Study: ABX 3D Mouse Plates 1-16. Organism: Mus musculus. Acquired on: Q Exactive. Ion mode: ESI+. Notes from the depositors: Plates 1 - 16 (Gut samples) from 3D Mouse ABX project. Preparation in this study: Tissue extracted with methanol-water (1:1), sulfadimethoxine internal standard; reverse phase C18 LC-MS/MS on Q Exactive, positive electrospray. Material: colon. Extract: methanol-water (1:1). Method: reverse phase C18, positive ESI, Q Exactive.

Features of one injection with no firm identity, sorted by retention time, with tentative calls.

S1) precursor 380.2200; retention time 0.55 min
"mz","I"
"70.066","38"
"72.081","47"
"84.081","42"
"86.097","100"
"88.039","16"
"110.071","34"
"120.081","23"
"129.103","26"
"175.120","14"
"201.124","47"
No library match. No formula scored well. Low-mass fragments fit 129.103 C6H13N2O+, 120.081 C8H10N+, 110.071 C5H8N3+, 88.039 C3H6NO2+, 86.097 C5H12N+, 84.081 C5H10N+, 72.081 C4H10N+, 70.066 C4H8N+. Often a marker: 120.081 (phenylalanine immonium), 110.071 (histidine immonium), 86.097 (leucine or isoleucine immonium); isomers are possible.

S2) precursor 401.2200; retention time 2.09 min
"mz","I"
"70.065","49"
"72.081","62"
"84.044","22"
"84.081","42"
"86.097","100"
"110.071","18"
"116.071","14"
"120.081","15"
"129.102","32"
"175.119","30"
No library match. No formula scored well. Low-mass fragments fit 120.081 C8H10N+, 116.071 C5H10NO2+, 110.071 C5H8N3+, 86.097 C5H12N+, 84.081 C5H10N+, 84.044 C4H6NO+, 72.081 C4H10N+, 70.065 C4H8N+. Often a marker: 120.081 (phenylalanine immonium), 110.071 (histidine immonium), 86.097 (leucine or isoleucine immonium); isomers are possible.

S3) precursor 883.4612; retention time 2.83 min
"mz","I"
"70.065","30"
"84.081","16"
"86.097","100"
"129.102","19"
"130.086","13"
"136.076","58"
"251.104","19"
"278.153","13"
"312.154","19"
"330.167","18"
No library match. No formula scored well. Low-mass fragments fit 136.076 C8H10NO+, 130.086 C6H12NO2+, 129.102 C6H13N2O+, 86.097 C5H12N+, 84.081 C5H10N+, 70.065 C4H8N+. Often a marker: 136.076 (tyrosine immonium), 86.097 (leucine or isoleucine immonium), 84.081 (lysine or pipecolate immonium); isomers are possible.

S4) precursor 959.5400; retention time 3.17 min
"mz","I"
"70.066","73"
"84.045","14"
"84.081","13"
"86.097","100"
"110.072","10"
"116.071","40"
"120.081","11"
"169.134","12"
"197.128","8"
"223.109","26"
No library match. No formula scored well. Low-mass fragments fit 169.134 C9H17N2O+, 120.081 C8H10N+, 116.071 C5H10NO2+, 110.072 C5H8N3+, 86.097 C5H12N+, 84.081 C5H10N+, 84.045 C4H6NO+, 70.066 C4H8N+. Often a marker: 86.097 (leucine or isoleucine immonium), 70.066 (proline immonium); isomers are possible.

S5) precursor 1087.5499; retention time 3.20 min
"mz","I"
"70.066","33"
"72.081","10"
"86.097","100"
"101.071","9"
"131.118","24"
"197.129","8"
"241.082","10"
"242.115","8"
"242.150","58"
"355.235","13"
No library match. No formula scored well. Low-mass fragments fit 101.071 C4H9N2O+, 86.097 C5H12N+, 72.081 C4H10N+, 70.066 C4H8N+. Often a marker: 86.097 (leucine or isoleucine immonium), 70.066 (proline immonium); isomers are possible.

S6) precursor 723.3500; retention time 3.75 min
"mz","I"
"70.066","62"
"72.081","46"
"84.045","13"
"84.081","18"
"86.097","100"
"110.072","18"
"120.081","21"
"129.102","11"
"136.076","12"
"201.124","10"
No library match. No formula scored well. Low-mass fragments fit 136.076 C8H10NO+, 129.102 C6H13N2O+, 120.081 C8H10N+, 110.072 C5H8N3+, 86.097 C5H12N+, 84.081 C5H10N+, 84.045 C4H6NO+, 72.081 C4H10N+, 70.066 C4H8N+. Often a marker: 120.081 (phenylalanine immonium), 110.072 (histidine immonium), 86.097 (leucine or isoleucine immonium); isomers are possible.

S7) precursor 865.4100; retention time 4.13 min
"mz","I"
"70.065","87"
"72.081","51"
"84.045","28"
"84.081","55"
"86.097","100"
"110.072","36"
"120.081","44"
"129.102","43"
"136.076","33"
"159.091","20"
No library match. No formula scored well. Low-mass fragments fit 159.091 C10H11N2+, 136.076 C8H10NO+, 129.102 C6H13N2O+, 120.081 C8H10N+, 86.097 C5H12N+, 84.081 C5H10N+, 84.045 C4H6NO+, 72.081 C4H10N+, 70.065 C4H8N+. Often a marker: 159.091 (tryptophan immonium), 136.076 (tyrosine immonium), 120.081 (phenylalanine immonium); isomers are possible.

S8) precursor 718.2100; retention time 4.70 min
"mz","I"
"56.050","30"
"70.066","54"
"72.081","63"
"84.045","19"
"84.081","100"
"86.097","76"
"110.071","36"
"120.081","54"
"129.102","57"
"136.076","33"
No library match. Ranked ion formulas (unconfirmed): C32H36N3O16+ (89% of fragment height). Low-mass fragments fit 136.076 C8H10NO+, 129.102 C6H13N2O+, 120.081 C8H10N+, 110.071 C5H8N3+, 86.097 C5H12N+, 84.081 C5H10N+, 84.045 C4H6NO+, 72.081 C4H10N+, 70.066 C4H8N+, 56.050 C3H6N+. Often a marker: 136.076 (tyrosine immonium), 120.081 (phenylalanine immonium), 110.071 (histidine immonium); isomers are possible.

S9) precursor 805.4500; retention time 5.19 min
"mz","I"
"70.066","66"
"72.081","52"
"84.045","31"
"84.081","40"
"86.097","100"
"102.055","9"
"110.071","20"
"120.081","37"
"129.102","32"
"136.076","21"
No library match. No formula scored well. Low-mass fragments fit 136.076 C8H10NO+, 120.081 C8H10N+, 110.071 C5H8N3+, 102.055 C4H8NO2+, 86.097 C5H12N+, 84.081 C5H10N+, 84.045 C4H6NO+, 72.081 C4H10N+, 70.066 C4H8N+. Often a marker: 136.076 (tyrosine immonium), 120.081 (phenylalanine immonium), 110.071 (histidine immonium); isomers are possible.

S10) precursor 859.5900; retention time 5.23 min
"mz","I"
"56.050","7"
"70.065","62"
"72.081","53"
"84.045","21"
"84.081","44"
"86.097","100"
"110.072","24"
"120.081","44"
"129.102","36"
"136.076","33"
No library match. No formula scored well. Low-mass fragments fit 136.076 C8H10NO+, 129.102 C6H13N2O+, 120.081 C8H10N+, 86.097 C5H12N+, 84.081 C5H10N+, 84.045 C4H6NO+, 72.081 C4H10N+, 70.065 C4H8N+, 56.050 C3H6N+. Often a marker: 136.076 (tyrosine immonium), 120.081 (phenylalanine immonium), 86.097 (leucine or isoleucine immonium); isomers are possible.

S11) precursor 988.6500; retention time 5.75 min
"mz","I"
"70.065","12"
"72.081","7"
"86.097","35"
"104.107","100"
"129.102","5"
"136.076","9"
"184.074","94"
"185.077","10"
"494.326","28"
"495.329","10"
Ion formula probably C48H97N2O14P2+. The selected precursor is its M+1 isotope peak. (p = 0.54)
